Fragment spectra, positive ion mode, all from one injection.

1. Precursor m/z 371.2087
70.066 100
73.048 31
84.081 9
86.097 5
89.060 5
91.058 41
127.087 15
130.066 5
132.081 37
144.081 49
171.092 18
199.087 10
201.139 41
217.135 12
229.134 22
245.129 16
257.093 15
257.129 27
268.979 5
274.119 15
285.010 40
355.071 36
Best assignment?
Low-mass fragments fit 171.092 C11H11N2+, 144.081 C10H10N+, 132.081 C9H10N+, 130.066 C9H8N+, 127.087 C6H11N2O+, 89.060 C4H9O2+, 86.097 C5H12N+, 84.081 C5H10N+. No formula scored well. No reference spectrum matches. Retention time: 6.1 min.

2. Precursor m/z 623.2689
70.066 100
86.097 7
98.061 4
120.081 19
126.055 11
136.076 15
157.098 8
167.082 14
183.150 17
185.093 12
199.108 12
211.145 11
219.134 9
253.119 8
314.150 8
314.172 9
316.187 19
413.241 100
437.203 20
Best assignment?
C27H39N6O11+; most likely C27H38N6O11 as [M+H]+. No structure assigned. Class: Polypeptides. This scan alone may not settle the call. Retention time: 6.1 min.
Assigned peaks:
  70.066 C4H8N+
  86.097 C5H12N+
  98.061 C5H8NO+
  120.081 C8H10N+
  126.055 C6H8NO2+
  136.076 C8H10NO+
  157.098 C7H13N2O2+
  167.082 C8H11N2O2+
  183.150 C10H19N2O+
  185.093 C8H13N2O3+
  199.108 C9H15N2O3+
  211.145 C11H19N2O2+
  219.134 C9H19N2O4+
  253.119 C12H17N2O4+
  314.172 C14H24N3O5+
  316.187 C14H26N3O5+
  437.203 C19H33O11+

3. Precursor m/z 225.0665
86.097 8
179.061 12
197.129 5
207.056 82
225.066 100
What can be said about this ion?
[M+H]+ of C13H8N2O2; probably phenazine-1-carboxylic acid, O=C(O)c1cccc2nc3ccccc3nc12 or a near isomer. Class: Diazanaphthalenes. Retention time: 6.3 min.
Assigned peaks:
  179.061 C12H7N2+
  207.056 C13H7N2O+
  225.066 C13H9N2O2+ (precursor)
Structure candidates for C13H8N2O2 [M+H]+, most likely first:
  phenazine-1-carboxylic acid, O=C(O)c1cccc2nc3ccccc3nc12: 47%
  other: 53%

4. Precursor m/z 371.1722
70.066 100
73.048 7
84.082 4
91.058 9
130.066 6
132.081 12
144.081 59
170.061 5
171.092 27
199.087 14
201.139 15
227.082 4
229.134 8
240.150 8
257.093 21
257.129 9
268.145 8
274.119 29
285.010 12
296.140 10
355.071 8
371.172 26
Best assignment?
C19H23N4O4+; most likely C19H22N4O4 as [M+H]+. No structure assigned. Class: Carboxylic acids and derivatives. Retention time: 6.3 min.
Assigned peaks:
  70.066 C4H8N+
  84.082 C5H10N+
  130.066 C9H8N+
  132.081 C9H10N+
  144.081 C10H10N+
  170.061 C11H8NO+
  171.092 C11H11N2+
  199.087 C12H11N2O+
  201.139 C13H17N2+
  227.082 C13H11N2O2+
  229.134 C14H17N2O+
  240.150 C15H18N3+
  257.093 C14H13N2O3+
  257.129 C15H17N2O2+
  268.145 C16H18N3O+
  274.119 C14H16N3O3+
  296.140 C17H18N3O2+
  371.172 C19H23N4O4+ (precursor)

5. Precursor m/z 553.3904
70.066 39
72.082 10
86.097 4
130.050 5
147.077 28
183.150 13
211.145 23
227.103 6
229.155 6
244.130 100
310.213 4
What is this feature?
Low-mass fragments fit 147.077 C5H11N2O3+, 130.050 C5H8NO3+. No formula scored well. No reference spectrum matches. Retention time: 6.4 min.

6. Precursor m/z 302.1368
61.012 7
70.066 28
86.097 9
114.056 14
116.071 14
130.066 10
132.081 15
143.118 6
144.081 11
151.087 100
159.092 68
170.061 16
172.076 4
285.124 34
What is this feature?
Low-mass fragments fit 159.092 C10H11N2+, 151.087 C8H11N2O+, 144.081 C10H10N+, 143.118 C7H15N2O+, 132.081 C9H10N+, 130.066 C9H8N+, 116.071 C5H10NO2+, 114.056 C5H8NO2+, 86.097 C5H12N+. No formula scored well. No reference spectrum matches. Retention time: 6.4 min.

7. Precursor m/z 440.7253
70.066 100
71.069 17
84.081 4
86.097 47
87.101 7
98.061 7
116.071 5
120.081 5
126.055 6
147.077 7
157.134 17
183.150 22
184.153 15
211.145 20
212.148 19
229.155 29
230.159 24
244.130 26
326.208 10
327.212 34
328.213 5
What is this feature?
Low-mass fragments fit 157.134 C8H17N2O+, 147.077 C5H11N2O3+, 126.055 C6H8NO2+, 120.081 C8H10N+, 98.061 C5H8NO+, 86.097 C5H12N+. No formula scored well. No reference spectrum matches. Retention time: 6.4 min.

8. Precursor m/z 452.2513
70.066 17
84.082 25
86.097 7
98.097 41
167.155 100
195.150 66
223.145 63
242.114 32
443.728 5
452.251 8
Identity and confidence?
Low-mass fragments fit 167.155 C10H19N2+, 98.097 C6H12N+, 86.097 C5H12N+, 84.082 C5H10N+. Candidate ion formulas, none certain: C21H34N5O6+ 0.21. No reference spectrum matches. Retention time: 6.4 min.

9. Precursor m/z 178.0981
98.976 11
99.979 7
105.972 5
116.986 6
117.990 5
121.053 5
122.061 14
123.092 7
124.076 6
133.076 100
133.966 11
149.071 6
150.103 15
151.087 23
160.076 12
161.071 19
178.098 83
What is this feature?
C9H12N3O+; most likely C9H11N3O as [M+H]+. No structure assigned. Retention time: 6.5 min.
Assigned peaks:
  122.061 C7H8NO+
  123.092 C7H11N2+
  124.076 C7H10NO+
  133.076 C8H9N2+
  149.071 C8H9N2O+
  150.103 C8H12N3+
  151.087 C8H11N2O+
  161.071 C9H9N2O+
  178.098 C9H12N3O+ (precursor)

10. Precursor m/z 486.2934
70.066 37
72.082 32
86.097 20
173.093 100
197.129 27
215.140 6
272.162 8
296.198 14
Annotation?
Best ion formula, uncertain: C22H40N5O7+. Retention time: 6.5 min.
Assigned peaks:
  70.066 C4H8N+
  72.082 C4H10N+
  86.097 C5H12N+
  173.093 C7H13N2O3+
  197.129 C10H17N2O2+
  215.140 C10H19N2O3+
  272.162 C12H22N3O4+
  296.198 C15H26N3O3+
Structure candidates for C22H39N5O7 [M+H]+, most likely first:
  CC(C)CC(NC(=O)C(N)C(C)C)C(=O)NC(C(=O)N1CCCC1C(=O)NCC(=O)O)C(C)O (in silico): 9%
  CCC(C)C(NC(=O)C(N)CO)C(=O)NC(C(=O)N1CCCC1C(=O)NCC(=O)O)C(C)CC (in silico): 3%
  other: 88%

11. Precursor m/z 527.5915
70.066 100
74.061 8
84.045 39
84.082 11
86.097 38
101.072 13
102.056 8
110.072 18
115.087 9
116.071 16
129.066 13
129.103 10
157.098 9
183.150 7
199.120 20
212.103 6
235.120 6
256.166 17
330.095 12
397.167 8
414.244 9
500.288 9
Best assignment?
Low-mass fragments fit 157.098 C7H13N2O2+, 129.103 C6H13N2O+, 129.066 C5H9N2O2+, 116.071 C5H10NO2+, 115.087 C5H11N2O+, 110.072 C5H8N3+, 102.056 C4H8NO2+, 101.072 C4H9N2O+, 86.097 C5H12N+, 84.082 C5H10N+. No formula scored well. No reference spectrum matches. Retention time: 6.6 min.

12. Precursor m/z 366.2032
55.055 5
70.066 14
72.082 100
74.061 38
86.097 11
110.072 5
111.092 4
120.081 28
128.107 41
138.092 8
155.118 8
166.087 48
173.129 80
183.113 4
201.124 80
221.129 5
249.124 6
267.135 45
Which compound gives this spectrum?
[M+H]+ of C18H27N3O5; a weak lead is Thr-Val-Phe, CC(C)C(NC(=O)C(N)C(C)O)C(=O)NC(Cc1ccccc1)C(=O)O or something close to it. Class: Polypeptides. Retention time: 6.6 min.
Assigned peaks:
  55.055 C4H7+
  70.066 C4H8N+
  72.082 C4H10N+
  74.061 C3H8NO+
  86.097 C5H12N+
  110.072 C5H8N3+
  111.092 C6H11N2+
  120.081 C8H10N+
  128.107 C7H14NO+
  138.092 C8H12NO+
  155.118 C8H15N2O+
  166.087 C9H12NO2+
  173.129 C8H17N2O2+
  183.113 C9H15N2O2+
  201.124 C9H17N2O3+
  221.129 C12H17N2O2+
  249.124 C13H17N2O3+
  267.135 C13H19N2O4+
Structure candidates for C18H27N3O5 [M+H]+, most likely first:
  Val-Thr-Phe, CC(C)C(N)C(=O)NC(C(=O)NC(Cc1ccccc1)C(=O)O)C(C)O: 26%
  Thr-Val-Phe, CC(C)C(NC(=O)C(N)C(C)O)C(=O)NC(Cc1ccccc1)C(=O)O: 8%
  other: 66%

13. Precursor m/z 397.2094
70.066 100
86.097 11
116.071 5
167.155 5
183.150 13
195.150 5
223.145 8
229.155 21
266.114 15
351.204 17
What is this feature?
C18H29N4O6+; most likely C18H28N4O6 as [M+H]+. No structure assigned. Class: Polypeptides. Retention time: 6.6 min.
Assigned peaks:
  70.066 C4H8N+
  86.097 C5H12N+
  116.071 C5H10NO2+
  167.155 C10H19N2+
  183.150 C10H19N2O+
  195.150 C11H19N2O+
  223.145 C12H19N2O2+
  229.155 C11H21N2O3+
  266.114 C12H16N3O4+
  351.204 C17H27N4O4+
Structure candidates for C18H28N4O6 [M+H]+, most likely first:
  CCC(C)C(NC(=O)C1CCCN1C(=O)CNC(=O)C1CCC(=O)N1)C(=O)O (in silico): 11%
  CC(C)CC(NC(=O)C1CCCN1C(=O)CNC(=O)C1CCC(=O)N1)C(=O)O (in silico): 3%
  other: 86%

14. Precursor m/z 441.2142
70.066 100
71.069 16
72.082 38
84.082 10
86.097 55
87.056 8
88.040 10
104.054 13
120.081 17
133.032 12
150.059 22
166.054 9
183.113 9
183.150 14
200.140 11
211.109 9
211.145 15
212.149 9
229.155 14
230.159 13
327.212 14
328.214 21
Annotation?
Low-mass fragments fit 120.081 C8H10N+, 88.040 C3H6NO2+, 87.056 C3H7N2O+, 86.097 C5H12N+, 84.082 C5H10N+. No formula scored well. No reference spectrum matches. Retention time: 6.7 min.

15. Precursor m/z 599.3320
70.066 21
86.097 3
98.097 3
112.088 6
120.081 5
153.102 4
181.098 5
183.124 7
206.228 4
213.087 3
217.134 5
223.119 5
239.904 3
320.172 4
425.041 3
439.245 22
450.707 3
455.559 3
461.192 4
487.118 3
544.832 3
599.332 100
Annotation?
C29H43N8O6+; most likely C29H42N8O6 as [M+H]+. No structure assigned. This scan alone may not settle the call. Retention time: 6.7 min.
Assigned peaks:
  70.066 C4H8N+
  86.097 C5H12N+
  98.097 C6H12N+
  112.088 C5H10N3+
  120.081 C8H10N+
  153.102 C8H13N2O+
  181.098 C9H13N2O2+
  183.124 C8H15N4O+
  213.087 C7H11N5O3+•
  217.134 C13H17N2O+
  320.172 C13H20N8O2+•
  439.245 C20H33N5O6+•
  461.192 C19H25N8O6+
  599.332 C29H43N8O6+ (precursor)

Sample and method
Organism: Pseudomonas plecoglossicida
Instrument: Q Exactive
Preparation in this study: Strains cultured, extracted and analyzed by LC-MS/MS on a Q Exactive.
Strain: YNA158
Dataset: Tiny Earth JGI strains Batch 1
